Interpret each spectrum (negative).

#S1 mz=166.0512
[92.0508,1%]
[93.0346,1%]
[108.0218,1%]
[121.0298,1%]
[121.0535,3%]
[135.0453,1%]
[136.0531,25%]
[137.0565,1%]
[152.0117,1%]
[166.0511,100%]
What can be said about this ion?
Ion C8H8NO3-, likely [M-H]- of C8H9NO3; structure open. Energy setting: 27.5.

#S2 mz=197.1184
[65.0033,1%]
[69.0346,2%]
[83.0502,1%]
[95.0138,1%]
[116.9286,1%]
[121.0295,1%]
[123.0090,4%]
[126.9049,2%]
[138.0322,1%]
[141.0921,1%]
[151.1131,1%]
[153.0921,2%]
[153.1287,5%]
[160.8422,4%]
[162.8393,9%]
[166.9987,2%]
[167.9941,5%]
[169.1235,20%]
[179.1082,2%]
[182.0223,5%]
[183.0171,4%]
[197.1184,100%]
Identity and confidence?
The ion is C11H17O3-. Energy setting: 27.5.

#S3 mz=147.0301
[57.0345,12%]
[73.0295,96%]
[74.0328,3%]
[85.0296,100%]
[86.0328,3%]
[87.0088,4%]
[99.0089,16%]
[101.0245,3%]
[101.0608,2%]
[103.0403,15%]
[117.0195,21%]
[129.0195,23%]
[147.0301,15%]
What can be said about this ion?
Tentatively Hydroxymethylsuccinic acid, O=C(O)CC(CO)C(=O)O (C5H8O5, [M-H]-). (p = 0.56). Energy setting: 27.5.
Ranked candidates for C5H8O5 [M-H]-: Hydroxymethylsuccinic acid, O=C(O)CC(CO)C(=O)O: 0.56 | not listed: 0.44
Peaks: 147.0301 = C5H7O5- precursor | 129.0195 = C5H5O4- loss of H2O | 117.0195 = C4H5O4- loss of CH2O | 103.0403 = C4H7O3- loss of CO2 | 99.0089 = C4H3O3- loss of CH4O2 | 87.0088 = C3H3O3- loss of C2H4O2 | 85.0296 = C4H5O2- loss of CH2O3 | 73.0295 = C3H5O2- loss of C2H2O3 | 57.0345 = C3H5O- loss of C2H2O4

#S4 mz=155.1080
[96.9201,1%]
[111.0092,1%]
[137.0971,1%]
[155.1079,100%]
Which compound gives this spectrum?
The ion is C9H15O2-. Energy setting: 27.5.

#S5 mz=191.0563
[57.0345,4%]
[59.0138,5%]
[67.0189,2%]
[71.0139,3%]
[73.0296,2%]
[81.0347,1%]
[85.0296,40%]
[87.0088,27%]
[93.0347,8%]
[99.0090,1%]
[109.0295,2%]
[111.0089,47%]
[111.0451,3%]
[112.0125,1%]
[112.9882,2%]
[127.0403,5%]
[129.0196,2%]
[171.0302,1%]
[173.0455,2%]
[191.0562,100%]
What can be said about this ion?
Likely Quinic acid, O=C(O)C1(O)CC(O)C(O)C(O)C1 (C7H12O6, [M-H]-). (p = 0.82). Energy setting: 27.5.
Ranked candidates for C7H12O6 [M-H]-: Quinic acid, O=C(O)C1(O)CC(O)C(O)C(O)C1: 0.82 | not listed: 0.18
Peaks: 191.0562 = C7H11O6- precursor | 129.0196 = C5H5O4- loss of C2H6O2 | 127.0403 = C6H7O3- loss of CH2O2 + H2O | 111.0451 = C6H7O2- loss of CH4O4 | 111.0089 = C5H3O3- loss of C2H8O3 | 109.0295 = C6H5O2- loss of CH6O4 | 93.0347 = C6H5O- loss of CH6O5 | 87.0088 = C3H3O3- | 85.0296 = C4H5O2- | 71.0139 = C3H3O2- | 67.0189 = C4H3O- | 59.0138 = C2H3O2- acetate or sugar cross-ring ion | 57.0345 = C3H5O-

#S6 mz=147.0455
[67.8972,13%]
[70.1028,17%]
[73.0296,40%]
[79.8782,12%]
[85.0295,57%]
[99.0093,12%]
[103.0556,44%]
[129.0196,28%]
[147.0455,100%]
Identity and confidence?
The ion is C9H7O2-. Energy setting: 27.5.

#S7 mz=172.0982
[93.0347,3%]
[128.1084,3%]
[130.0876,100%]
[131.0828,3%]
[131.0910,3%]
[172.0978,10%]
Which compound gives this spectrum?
[M-H]- of C8H15NO3; a weak lead is N-acetyl-l-leucine, CC(=O)NC(CC(C)C)C(=O)O or something close to it. (p = 0.52). Energy setting: 27.5.
Ranked candidates for C8H15NO3 [M-H]-: N-acetyl-l-leucine, CC(=O)NC(CC(C)C)C(=O)O: 0.52 | N-Acetyl-allo-isoleucine, CCC(C)C(NC(C)=O)C(=O)O: 0.19 | not listed: 0.29
Peaks: 172.0978 = C8H14NO3- precursor | 130.0876 = C6H12NO2- loss of C2H2O

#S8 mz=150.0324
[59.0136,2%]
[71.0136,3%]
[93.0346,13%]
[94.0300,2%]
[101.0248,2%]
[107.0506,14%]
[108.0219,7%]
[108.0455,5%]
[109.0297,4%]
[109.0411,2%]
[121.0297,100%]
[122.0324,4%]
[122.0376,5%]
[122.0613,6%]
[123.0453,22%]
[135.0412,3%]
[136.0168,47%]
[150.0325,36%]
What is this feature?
Fragments with one fitting formula: 93.0346 C6H5O-. Formula: undetermined. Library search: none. Energy setting: 27.5.

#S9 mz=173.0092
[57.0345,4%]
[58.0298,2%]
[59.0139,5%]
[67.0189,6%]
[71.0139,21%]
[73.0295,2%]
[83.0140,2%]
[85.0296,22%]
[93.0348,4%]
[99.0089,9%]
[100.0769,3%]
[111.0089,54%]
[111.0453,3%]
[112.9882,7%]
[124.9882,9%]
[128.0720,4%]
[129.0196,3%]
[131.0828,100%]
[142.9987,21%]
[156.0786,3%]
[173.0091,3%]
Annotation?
Ion C6H5O6-, likely [M-H]- of C6H6O6; structure open. (p = 0.88). Energy setting: 27.5.
Ranked candidates for C6H6O6 [M-H]-: O=CC(O)C1OC(=O)C(O)=C1O: 0.16 | 3,4-dihydroxy-6-(hydroxymethyl)pyran-2,5-dione, O=C1OC(CO)C(=O)C(O)=C1O: 0.07 | not listed: 0.77
Peaks: 173.0091 = C6H5O6- precursor | 142.9987 = C5H3O5- loss of CH2O | 112.9882 = C4HO4- loss of C2H4O2 | 111.0089 = C5H3O3- loss of CH2O3 | 99.0089 = C4H3O3- loss of C2H2O3 | 85.0296 = C4H5O2- loss of C2O4 | 71.0139 = C3H3O2- | 67.0189 = C4H3O- | 59.0139 = C2H3O2- | 57.0345 = C3H5O-

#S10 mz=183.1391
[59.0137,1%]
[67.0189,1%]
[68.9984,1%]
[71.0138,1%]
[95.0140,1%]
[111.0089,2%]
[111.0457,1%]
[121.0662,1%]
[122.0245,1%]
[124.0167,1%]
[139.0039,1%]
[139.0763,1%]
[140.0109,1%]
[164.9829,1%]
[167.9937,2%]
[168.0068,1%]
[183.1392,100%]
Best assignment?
Ion C11H19O2-, likely [M-H]- of C11H20O2; structure open. Energy setting: 27.5.

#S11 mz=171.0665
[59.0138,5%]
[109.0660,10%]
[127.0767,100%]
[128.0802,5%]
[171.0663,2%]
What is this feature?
Ion formula probably C8H11O4-. The call may need more than this one scan. (p = 0.76). Energy setting: 27.5.
Ranked candidates for C8H12O4 [M-H]-: 1,2-Cyclohexanedicarboxylic acid, O=C(O)C1CCCCC1C(=O)O: 0.08 | not listed: 0.92
Peaks: 171.0663 = C8H11O4- precursor | 127.0767 = C7H11O2- loss of CO2 | 109.0660 = C7H9O- loss of CH2O3 | 59.0138 = C2H3O2-

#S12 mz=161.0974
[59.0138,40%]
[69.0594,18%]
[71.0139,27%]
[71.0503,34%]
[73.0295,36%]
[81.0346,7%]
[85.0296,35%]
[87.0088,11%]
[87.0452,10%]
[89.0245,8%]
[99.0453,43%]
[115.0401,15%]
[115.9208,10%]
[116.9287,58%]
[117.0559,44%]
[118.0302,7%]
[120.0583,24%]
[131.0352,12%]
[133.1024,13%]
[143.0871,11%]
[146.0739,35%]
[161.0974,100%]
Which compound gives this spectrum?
Ion formula probably C11H13O-. Energy setting: 27.5.

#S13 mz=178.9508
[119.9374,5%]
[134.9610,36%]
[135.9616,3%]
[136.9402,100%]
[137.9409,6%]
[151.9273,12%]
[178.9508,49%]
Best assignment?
Likely inorganic or metal-containing ion. (p = 0.80). Energy setting: 27.5.

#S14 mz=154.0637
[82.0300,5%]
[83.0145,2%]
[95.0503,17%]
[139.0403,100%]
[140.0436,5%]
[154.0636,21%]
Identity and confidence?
Fragments with one fitting formula: 82.0300 C4H4NO-. Candidate ion formulas, none certain: C4H13NO3P- (79% of fragment height). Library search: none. Energy setting: 27.5.

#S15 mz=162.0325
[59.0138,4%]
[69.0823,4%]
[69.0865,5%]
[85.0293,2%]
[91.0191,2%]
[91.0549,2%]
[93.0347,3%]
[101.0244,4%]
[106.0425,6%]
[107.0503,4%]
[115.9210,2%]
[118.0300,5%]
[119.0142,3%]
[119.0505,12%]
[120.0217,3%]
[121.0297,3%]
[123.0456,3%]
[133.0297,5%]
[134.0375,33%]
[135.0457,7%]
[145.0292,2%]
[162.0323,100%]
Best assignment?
Precursor loses CO to 134.0375. Fragments with one fitting formula: 93.0347 C6H5O-, 85.0293 C4H5O2-, 59.0138 C2H3O2-. Formula: undetermined. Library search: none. Energy setting: 27.5.

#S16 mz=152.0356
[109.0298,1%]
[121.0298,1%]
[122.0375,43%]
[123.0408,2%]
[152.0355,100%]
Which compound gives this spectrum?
Ion C7H6NO3-, likely [M-H]- of C7H7NO3; structure open. Energy setting: 27.5.

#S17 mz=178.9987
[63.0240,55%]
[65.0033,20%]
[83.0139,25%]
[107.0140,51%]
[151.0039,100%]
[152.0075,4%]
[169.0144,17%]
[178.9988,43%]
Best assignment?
Ion C8H3O5-, likely [M-H]- of C8H4O5; structure open. Likely class: Benzofurans. (p = 0.87). Energy setting: 27.5.
Ranked candidates for C8H4O5 [M-H]-: 4,6-dihydroxy-1-benzofuran-2,3-dione, O=C1Oc2cc(O)cc(O)c2C1=O: 0.44 | 5-hydroxy-1,4-benzodioxine-2,3-dione, O=c1oc2cccc(O)c2oc1=O: 0.03 | O=c1oc2ccc(O)cc2oc1=O (in silico): 0.03 | not listed: 0.50
Peaks: 178.9988 = C8H3O5- precursor | 65.0033 = C4HO- | 63.0240 = C5H3-

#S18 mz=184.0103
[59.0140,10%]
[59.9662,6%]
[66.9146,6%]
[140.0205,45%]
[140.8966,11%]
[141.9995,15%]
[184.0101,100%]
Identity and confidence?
Precursor loses C2H2O to 141.9995, CO2 to 140.0205. Formula: undetermined. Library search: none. Energy setting: 27.5.

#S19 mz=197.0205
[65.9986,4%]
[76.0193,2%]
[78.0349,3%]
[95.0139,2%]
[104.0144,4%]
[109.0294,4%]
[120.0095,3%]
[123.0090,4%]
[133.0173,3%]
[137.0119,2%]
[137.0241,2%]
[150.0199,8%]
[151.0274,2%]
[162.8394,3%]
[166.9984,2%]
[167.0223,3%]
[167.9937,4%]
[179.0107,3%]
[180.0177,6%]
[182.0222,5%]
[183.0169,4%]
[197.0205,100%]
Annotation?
Ion C7H5N2O5-, likely [M-H]- of C7H6N2O5; structure open. (p = 0.97). Energy setting: 27.5.
Peaks: 197.0205 = C7H5N2O5- precursor | 180.0177 = C7H4N2O4-• | 109.0294 = C6H5O2- loss of CN2O3 | 95.0139 = C5H3O2- | 78.0349 = C5H4N- | 65.9986 = C3NO-

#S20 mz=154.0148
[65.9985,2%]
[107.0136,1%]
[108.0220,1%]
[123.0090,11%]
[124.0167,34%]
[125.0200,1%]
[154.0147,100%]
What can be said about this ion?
Tentatively 4-Nitrocatechol, O=[N+]([O-])c1ccc(O)c(O)c1 (C6H5NO4, [M-H]-). Energy setting: 27.5.

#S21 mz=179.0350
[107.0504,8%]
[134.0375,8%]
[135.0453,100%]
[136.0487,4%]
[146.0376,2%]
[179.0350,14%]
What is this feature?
Likely Caffeic acid, O=C(O)C=Cc1ccc(O)c(O)c1 (C9H8O4, [M-H]-). (p = 0.87). Energy setting: 27.5.
Ranked candidates for C9H8O4 [M-H]-: Caffeic acid, O=C(O)C=Cc1ccc(O)c(O)c1: 0.87 | not listed: 0.13
Peaks: 179.0350 = C9H7O4- precursor | 135.0453 = C8H7O2- loss of CO2 | 107.0504 = C7H7O- loss of C2O3

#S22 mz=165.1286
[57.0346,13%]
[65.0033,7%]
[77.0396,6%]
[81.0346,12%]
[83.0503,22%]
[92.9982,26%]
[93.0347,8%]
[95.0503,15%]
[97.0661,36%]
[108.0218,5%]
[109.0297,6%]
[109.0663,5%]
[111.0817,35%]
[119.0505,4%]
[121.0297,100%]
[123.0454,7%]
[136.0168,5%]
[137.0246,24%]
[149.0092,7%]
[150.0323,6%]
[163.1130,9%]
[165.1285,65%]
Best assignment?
Ion C11H17O-, likely [M-H]- of C11H18O; structure open. Energy setting: 27.5.

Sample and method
Organism listed for the study: Stachyurus yunnanensis
Acquired on: Q Exactive
Title: Reference metabolome of Stachyurus yunnanensis, several tissues, redundant spectra removed
